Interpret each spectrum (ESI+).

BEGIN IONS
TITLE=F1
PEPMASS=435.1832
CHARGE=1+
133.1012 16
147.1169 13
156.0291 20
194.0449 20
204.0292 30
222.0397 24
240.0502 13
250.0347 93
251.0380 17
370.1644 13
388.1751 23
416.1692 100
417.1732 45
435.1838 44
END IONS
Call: Low-mass fragments fit 156.0291 C6H6NO4+, 147.1169 C11H15+, 133.1012 C10H13+. Eluted at 221 s.

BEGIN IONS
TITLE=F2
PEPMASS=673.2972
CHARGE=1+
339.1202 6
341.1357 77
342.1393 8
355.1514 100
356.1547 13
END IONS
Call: Ranked ion formulas (unconfirmed): C37H46NaO10+, score 0.33. Eluted at 243 s.

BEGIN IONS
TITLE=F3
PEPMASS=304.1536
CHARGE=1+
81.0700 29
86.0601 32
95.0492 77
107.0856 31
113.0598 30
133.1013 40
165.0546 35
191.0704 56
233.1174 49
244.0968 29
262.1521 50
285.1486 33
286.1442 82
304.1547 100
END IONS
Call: Likely formula C17H21NO4 ([M+H]+, ion C17H22NO4+). Eluted at 223 s.
Peaks: 304.1547: C17H22NO4+ (precursor); 286.1442: C17H20NO3+ (H2O lost); 244.0968: C14H14NO3+ (C3H8O lost); 233.1174: C14H17O3+ (C3H5NO lost); 191.0704: C11H11O3+; 165.0546: C9H9O3+; 133.1013: C10H13+; 113.0598: C6H9O2+; 107.0856: C8H11+; 95.0492: C6H7O+; 86.0601: C4H8NO+; 81.0700: C6H9+

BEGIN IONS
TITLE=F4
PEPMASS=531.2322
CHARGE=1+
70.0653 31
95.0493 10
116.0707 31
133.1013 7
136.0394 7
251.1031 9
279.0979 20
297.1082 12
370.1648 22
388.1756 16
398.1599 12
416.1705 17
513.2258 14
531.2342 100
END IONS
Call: Ranked ion formulas (unconfirmed): C27H35N2O9+, score 0.15. Low-mass fragments fit 133.1013 C10H13+, 116.0707 C5H10NO2+, 95.0493 C6H7O+, 70.0653 C4H8N+. Often a marker: 70.0653 (proline immonium); isomers are possible. Eluted at 232 s.

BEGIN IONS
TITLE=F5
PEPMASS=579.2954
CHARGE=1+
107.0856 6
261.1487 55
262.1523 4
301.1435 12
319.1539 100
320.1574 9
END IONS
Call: Ranked ion formulas (unconfirmed): C34H43O8+, score 0.83. Assuming C34H43O8+: peaks explained: 319.1539 C18H23O5+, 301.1435 C18H21O4+, 261.1487 C16H21O3+, 107.0856 C8H11+. Eluted at 232 s.

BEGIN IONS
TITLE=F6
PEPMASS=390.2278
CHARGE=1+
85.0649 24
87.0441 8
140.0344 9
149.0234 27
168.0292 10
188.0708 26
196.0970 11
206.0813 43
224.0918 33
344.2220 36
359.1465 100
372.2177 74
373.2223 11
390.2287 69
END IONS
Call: The ion is C22H32NO5+. Eluted at 255 s.
Peaks: 390.2287: C22H32NO5+ (precursor); 372.2177: C22H30NO4+ (H2O lost); 344.2220: C21H30NO3+ (CH2O2 lost); 224.0918: C11H14NO4+; 206.0813: C11H12NO3+; 196.0970: C10H14NO3+; 188.0708: C11H10NO2+; 168.0292: C7H6NO4+; 149.0234: C8H5O3+; 140.0344: C6H6NO3+; 87.0441: C4H7O2+; 85.0649: C5H9O+

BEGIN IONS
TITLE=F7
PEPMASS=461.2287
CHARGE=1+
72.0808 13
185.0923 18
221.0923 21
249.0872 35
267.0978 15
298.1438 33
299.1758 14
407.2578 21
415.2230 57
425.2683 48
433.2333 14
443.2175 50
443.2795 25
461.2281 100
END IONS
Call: Likely formula C24H32N2O7 ([M+H]+, ion C24H33N2O7+). Eluted at 248 s.
Peaks: 461.2281: C24H33N2O7+ (precursor); 443.2175: C24H31N2O6+ (H2O lost); 433.2333: C23H33N2O6+ (CO lost); 415.2230: C23H31N2O5+ (CH2O2 lost); 299.1758: C18H23N2O2+; 298.1438: C18H20NO3+; 267.0978: C12H15N2O5+; 249.0872: C12H13N2O4+; 221.0923: C11H13N2O3+; 185.0923: C8H13N2O3+; 72.0808: C4H10N+

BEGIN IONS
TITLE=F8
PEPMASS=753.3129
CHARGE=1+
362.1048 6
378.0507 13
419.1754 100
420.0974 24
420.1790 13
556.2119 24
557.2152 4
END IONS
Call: Ranked ion formulas (unconfirmed): C41H45N4O10+, score 0.15. Eluted at 229 s.

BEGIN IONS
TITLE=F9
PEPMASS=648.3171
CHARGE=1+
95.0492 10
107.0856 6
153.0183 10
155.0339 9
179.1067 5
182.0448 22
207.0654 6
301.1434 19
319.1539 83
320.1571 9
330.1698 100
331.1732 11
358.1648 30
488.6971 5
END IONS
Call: Ranked ion formulas (unconfirmed): C37H46NO9+, score 0.59. Assuming C37H46NO9+: main product ions: 358.1648 C20H24NO5+, 330.1698 C19H24NO4+, 319.1539 C18H23O5+, 301.1434 C18H21O4+, 207.0654 C11H11O4+, 182.0448 C8H8NO4+, 179.1067 C11H15O2+, 155.0339 C7H7O4+, 153.0183 C7H5O4+, 107.0856 C8H11+, 95.0492 C6H7O+. Eluted at 219 s.

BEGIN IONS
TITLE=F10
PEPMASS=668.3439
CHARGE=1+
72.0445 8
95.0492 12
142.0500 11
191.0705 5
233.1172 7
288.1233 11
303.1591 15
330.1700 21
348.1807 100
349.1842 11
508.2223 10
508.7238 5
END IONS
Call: Low-mass fragments fit 142.0500 C6H8NO3+, 95.0492 C6H7O+, 72.0445 C3H6NO+. Eluted at 207 s.

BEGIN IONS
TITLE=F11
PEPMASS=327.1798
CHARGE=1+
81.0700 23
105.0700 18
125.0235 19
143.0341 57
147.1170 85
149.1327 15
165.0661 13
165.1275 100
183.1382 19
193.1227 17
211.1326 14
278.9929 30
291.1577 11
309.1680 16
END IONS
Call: Likely formula C17H26O6 ([M+H]+, ion C17H27O6+). Eluted at 210 s.
Peaks: 211.1326: C12H19O3+; 193.1227: C12H17O2+; 183.1382: C11H19O2+; 165.1275: C11H17O+; 149.1327: C11H17+; 147.1170: C11H15+; 143.0341: C6H7O4+; 125.0235: C6H5O3+; 105.0700: C8H9+; 81.0700: C6H9+

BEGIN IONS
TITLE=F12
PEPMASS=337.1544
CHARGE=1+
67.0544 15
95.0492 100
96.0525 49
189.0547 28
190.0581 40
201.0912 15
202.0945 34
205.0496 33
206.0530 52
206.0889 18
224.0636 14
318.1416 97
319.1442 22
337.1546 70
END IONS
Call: Low-mass fragments fit 95.0492 C6H7O+, 67.0544 C5H7+. Eluted at 224 s.

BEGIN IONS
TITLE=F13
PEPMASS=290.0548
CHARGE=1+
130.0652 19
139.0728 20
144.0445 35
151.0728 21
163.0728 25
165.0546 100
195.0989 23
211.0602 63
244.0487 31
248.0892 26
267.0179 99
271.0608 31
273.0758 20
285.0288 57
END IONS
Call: Losses from the precursor: CH2O2 to 244.0487. Eluted at 167 s.

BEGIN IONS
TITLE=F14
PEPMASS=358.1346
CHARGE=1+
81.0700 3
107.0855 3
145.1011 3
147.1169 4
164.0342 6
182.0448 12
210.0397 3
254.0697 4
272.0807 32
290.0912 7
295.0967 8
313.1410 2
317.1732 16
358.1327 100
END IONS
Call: Low-mass fragments fit 147.1169 C11H15+, 145.1011 C11H13+, 107.0855 C8H11+, 81.0700 C6H9+. Eluted at 244 s.

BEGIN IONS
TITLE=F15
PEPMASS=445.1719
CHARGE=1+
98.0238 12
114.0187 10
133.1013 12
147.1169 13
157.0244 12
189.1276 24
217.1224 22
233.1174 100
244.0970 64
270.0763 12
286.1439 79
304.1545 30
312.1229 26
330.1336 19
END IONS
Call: Ranked ion formulas (unconfirmed): C21H25N4O7+, score 0.85. If right, neutral C21H24N4O7, [M+H]+. Assuming C21H25N4O7+: assigned ions: 330.1336 C18H20NO5+, 312.1229 C18H18NO4+, 304.1545 C17H22NO4+, 286.1439 C17H20NO3+, 270.0763 C15H12NO4+, 244.0970 C14H14NO3+, 233.1174 C14H17O3+, 217.1224 C14H17O2+, 189.1276 C13H17O+, 157.0244 C5H5N2O4+, 147.1169 C11H15+, 133.1013 C10H13+, 114.0187 C4H4NO3+, 98.0238 C4H4NO2+. Eluted at 213 s.

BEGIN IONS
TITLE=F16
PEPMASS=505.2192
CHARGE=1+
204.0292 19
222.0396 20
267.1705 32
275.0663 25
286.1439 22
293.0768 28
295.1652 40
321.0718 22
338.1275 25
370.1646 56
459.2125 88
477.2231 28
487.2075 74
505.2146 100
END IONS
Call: Ranked ion formulas (unconfirmed): C25H33N2O9+, score 0.67. If right, neutral C25H32N2O9, [M+H]+. Assuming C25H33N2O9+: assigned ions: 487.2075 C25H31N2O8+, 477.2231 C24H33N2O8+, 459.2125 C24H31N2O7+, 370.1646 C21H24NO5+, 321.0718 C14H13N2O7+, 295.1652 C15H23N2O4+, 293.0768 C13H13N2O6+, 286.1439 C17H20NO3+, 275.0663 C13H11N2O5+, 267.1705 C14H23N2O3+, 222.0396 C10H8NO5+, 204.0292 C10H6NO4+. Eluted at 228 s.

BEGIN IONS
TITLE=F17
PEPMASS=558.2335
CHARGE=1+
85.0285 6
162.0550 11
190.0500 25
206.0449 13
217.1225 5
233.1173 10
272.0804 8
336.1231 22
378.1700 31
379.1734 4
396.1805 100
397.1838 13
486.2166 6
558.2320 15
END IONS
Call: Losses from the precursor: C6H10O5 to 396.1805, C6H12O6 to 378.1700. Low-mass fragments fit 85.0285 C4H5O2+. Eluted at 245 s.

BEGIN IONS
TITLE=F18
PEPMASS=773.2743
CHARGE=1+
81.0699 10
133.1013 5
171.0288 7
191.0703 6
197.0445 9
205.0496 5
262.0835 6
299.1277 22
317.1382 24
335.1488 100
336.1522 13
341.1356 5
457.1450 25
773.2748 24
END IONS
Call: Low-mass fragments fit 171.0288 C7H7O5+, 133.1013 C10H13+, 81.0699 C6H9+. Eluted at 238 s.

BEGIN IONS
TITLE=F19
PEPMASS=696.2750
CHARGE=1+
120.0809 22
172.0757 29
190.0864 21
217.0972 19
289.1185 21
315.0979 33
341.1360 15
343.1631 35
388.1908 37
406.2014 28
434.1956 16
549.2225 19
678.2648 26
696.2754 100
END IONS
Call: Ranked ion formulas (unconfirmed): C33H41F3N3O10+, score 0.74; C35H42N3O12+, score 0.08. If right, neutral C33H40F3N3O10, [M+H]+. Assuming C33H41F3N3O10+: fragment formulas: 678.2648 C33H39F3N3O9+, 388.1908 C25H26NO3+, 343.1631 C17H22F3N2O2+, 289.1185 C15H17N2O4+, 217.0972 C12H13N2O2+, 190.0864 C11H12NO2+, 172.0757 C11H10NO+, 120.0809 C8H10N+. Losses from the precursor: H2O to 678.2648. Eluted at 254 s.

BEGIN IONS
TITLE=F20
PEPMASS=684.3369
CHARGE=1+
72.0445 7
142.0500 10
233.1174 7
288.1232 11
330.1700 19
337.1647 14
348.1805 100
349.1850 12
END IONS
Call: Ranked ion formulas (unconfirmed): C37H50NO11+, score 0.11; C35H51NNaO11+, score 0.08. Low-mass fragments fit 142.0500 C6H8NO3+, 72.0445 C3H6NO+. Eluted at 207 s.

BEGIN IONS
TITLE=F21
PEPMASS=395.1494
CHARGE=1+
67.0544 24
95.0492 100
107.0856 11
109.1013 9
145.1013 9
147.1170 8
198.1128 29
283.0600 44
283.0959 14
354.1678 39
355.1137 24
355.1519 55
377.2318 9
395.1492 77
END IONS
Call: Low-mass fragments fit 147.1170 C11H15+, 145.1013 C11H13+, 109.1013 C8H13+, 107.0856 C8H11+, 95.0492 C6H7O+, 67.0544 C5H7+. Eluted at 251 s.

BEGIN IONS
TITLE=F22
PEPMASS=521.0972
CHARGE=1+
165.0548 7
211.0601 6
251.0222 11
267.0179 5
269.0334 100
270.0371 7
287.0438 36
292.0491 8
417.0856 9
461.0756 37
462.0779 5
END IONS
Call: Ranked ion formulas (unconfirmed): C21H21N4O10S+, score 0.16. Losses from the precursor: C2H4O2 to 461.0756. Eluted at 168 s.

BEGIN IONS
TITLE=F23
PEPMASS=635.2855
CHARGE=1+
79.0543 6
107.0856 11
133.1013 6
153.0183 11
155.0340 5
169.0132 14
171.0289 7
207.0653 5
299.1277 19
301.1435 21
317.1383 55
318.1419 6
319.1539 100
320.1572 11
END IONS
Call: Ranked ion formulas (unconfirmed): C36H43O10+, score 0.75. If right, neutral C36H42O10, [M+H]+. Assuming C36H43O10+: assigned ions: 319.1539 C18H23O5+, 317.1383 C18H21O5+, 301.1435 C18H21O4+, 299.1277 C18H19O4+, 207.0653 C11H11O4+, 171.0289 C7H7O5+, 169.0132 C7H5O5+, 155.0340 C7H7O4+, 153.0183 C7H5O4+, 133.1013 C10H13+, 107.0856 C8H11+, 79.0543 C6H7+. Eluted at 224 s.

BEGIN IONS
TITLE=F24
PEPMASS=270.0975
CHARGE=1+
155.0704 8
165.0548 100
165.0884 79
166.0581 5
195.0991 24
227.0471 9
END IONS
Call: Best ion formula, uncertain: C12H16NO6+. Some main peaks are unassigned, so the spectrum may be mixed. Eluted at 181 s.

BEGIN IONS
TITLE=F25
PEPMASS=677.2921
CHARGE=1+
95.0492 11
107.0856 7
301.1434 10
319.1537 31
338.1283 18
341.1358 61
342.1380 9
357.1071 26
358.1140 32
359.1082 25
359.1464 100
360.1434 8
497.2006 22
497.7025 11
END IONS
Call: Low-mass fragments fit 107.0856 C8H11+, 95.0492 C6H7O+. Eluted at 217 s.

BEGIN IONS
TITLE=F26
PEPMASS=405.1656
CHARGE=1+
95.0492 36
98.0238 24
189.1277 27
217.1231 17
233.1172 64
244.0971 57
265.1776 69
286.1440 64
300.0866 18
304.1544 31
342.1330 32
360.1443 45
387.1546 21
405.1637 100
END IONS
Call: Losses from the precursor: H2O to 387.1546, CH3NO to 360.1443. Low-mass fragments fit 98.0238 C4H4NO2+, 95.0492 C6H7O+. Eluted at 183 s.

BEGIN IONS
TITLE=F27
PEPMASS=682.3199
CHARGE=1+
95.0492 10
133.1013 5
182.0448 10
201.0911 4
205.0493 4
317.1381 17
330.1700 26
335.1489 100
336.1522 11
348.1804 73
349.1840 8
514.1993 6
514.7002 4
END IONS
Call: Ranked ion formulas (unconfirmed): C35H49NNaO11+, score 0.09. Low-mass fragments fit 95.0492 C6H7O+. Eluted at 225 s.

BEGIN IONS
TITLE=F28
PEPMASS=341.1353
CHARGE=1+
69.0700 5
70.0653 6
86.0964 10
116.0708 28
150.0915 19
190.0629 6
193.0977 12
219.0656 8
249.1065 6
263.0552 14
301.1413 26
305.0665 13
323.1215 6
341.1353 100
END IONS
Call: Low-mass fragments fit 150.0915 C9H12NO+, 116.0708 C5H10NO2+, 86.0964 C5H12N+, 70.0653 C4H8N+, 69.0700 C5H9+. Often a marker: 86.0964 (leucine or isoleucine immonium), 70.0653 (proline immonium); isomers are possible. Eluted at 179 s.

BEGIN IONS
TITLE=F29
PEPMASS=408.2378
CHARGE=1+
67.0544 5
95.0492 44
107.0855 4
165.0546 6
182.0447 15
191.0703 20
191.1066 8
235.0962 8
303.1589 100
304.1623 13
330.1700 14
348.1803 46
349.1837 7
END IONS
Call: Best ion formula, uncertain: C22H34NO6+. Eluted at 258 s.
Peaks: 348.1803: C19H26NO5+ (C3H8O lost); 330.1700: C19H24NO4+ (C3H10O2 lost); 303.1589: C18H23O4+; 235.0962: C13H15O4+; 191.1066: C12H15O2+; 191.0703: C11H11O3+; 182.0447: C8H8NO4+; 165.0546: C9H9O3+; 107.0855: C8H11+; 95.0492: C6H7O+; 67.0544: C5H7+

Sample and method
Organism or sample type: Alternaria
Mass spectrometer: Q Exactive
Run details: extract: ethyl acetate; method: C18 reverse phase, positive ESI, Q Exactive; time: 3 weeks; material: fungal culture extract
Project: Chemical and Genetic Fungal Diversity
Tags: LCMS, ALTERNARIA
Accession: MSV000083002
